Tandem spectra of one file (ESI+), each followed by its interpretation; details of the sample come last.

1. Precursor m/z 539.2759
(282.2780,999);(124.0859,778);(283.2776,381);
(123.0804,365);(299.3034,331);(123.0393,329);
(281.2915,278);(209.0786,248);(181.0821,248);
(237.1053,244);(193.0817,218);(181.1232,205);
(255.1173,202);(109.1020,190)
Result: By mass alone: 109.1020 C8H13+. Formula: undetermined. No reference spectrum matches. It comes off at 11.7 min.

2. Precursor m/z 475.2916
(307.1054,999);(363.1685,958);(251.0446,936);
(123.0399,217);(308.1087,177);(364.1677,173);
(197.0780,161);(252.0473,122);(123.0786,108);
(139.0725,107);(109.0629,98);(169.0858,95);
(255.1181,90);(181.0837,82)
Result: Ion formula probably C28H44O4P+. This scan alone may not settle the call. It comes off at 8.4 min.

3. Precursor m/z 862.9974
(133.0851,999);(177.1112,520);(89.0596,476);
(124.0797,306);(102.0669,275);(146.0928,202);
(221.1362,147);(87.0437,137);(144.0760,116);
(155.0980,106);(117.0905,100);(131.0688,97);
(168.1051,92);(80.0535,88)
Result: By mass alone: 89.0596 C4H9O2+, 87.0437 C4H7O2+. Possible markers: 89.0596 (polyethylene glycol unit). Formula: undetermined. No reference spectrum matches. It comes off at 5.5 min.

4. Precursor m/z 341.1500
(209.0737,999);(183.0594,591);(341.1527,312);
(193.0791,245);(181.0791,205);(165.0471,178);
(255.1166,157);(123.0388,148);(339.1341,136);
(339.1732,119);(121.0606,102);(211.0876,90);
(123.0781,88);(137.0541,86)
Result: Tentative formulas, best first: C16H25N2O4S+, score 0.12. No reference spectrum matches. It comes off at 12.7 min.

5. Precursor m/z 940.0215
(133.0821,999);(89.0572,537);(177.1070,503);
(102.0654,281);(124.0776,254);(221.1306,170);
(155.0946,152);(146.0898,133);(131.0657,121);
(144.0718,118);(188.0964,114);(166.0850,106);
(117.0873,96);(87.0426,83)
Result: By mass alone: 87.0426 C4H7O2+. Formula: undetermined. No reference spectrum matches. It comes off at 5.5 min.

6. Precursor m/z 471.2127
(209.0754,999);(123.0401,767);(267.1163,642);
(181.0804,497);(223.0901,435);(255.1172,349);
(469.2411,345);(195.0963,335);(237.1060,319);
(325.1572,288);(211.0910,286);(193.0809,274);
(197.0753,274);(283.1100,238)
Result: Precursor loses C6H10O4 to 325.1572. Formula: undetermined. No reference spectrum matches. It comes off at 13.1 min.

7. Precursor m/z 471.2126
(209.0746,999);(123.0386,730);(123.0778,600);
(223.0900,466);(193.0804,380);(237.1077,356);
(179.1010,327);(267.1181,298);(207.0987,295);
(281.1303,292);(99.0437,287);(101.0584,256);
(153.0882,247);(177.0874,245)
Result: Formula: undetermined. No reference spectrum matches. It comes off at 7.6 min.

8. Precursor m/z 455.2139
(209.0732,999) C13H9N2O+;(123.0393,987);(223.0882,710) C14H11N2O+;
(237.1053,609);(193.0785,606);(197.0747,583) C5H13N2O6+;
(267.1167,471) C9H19N2O7+;(181.0798,453);(455.2155,450) C20H31N4O8+ precursor;
(251.1199,445);(179.0654,442) C5H11N2O5+;(453.1964,425);
(183.0597,392) C4H11N2O6+;(195.0961,370) C6H15N2O5+
Result: Ion formula probably C20H31N4O8+. This spectrum alone may not be enough to confirm it. It comes off at 12.8 min.

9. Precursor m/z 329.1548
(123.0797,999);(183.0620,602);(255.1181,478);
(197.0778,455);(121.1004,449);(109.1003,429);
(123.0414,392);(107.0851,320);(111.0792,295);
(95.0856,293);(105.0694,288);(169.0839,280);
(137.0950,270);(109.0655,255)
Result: Formula: undetermined. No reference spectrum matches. It comes off at 10.7 min.

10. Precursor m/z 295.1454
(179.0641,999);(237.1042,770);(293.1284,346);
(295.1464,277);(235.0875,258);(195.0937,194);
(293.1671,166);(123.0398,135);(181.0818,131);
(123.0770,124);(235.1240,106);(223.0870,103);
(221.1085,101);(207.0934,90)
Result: Precursor loses C2H4O2 to 235.1240. Tentative formulas, best first: C17H24ClO2+, score 0.17. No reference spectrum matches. It comes off at 13.0 min.

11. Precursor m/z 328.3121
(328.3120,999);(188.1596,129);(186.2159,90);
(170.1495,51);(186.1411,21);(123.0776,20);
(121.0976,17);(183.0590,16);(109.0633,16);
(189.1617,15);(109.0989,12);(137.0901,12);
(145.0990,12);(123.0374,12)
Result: Formula: undetermined. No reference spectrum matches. It comes off at 5.9 min.

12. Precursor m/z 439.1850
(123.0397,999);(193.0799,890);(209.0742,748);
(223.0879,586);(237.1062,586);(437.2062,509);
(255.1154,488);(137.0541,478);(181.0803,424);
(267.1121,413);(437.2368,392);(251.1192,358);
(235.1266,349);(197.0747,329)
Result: Formula: undetermined. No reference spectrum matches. It comes off at 12.6 min.

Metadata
Organism: Homo sapiens
Instrument: maXis
Sample: material: feces (swab extract); method: C18 RP-UHPLC, positive ESI, Bruker maXis Impact HD; extract: 90% ethanol, resuspended in 50% methanol
Dataset: feeding study
Tags: human, fecal, swab wash test
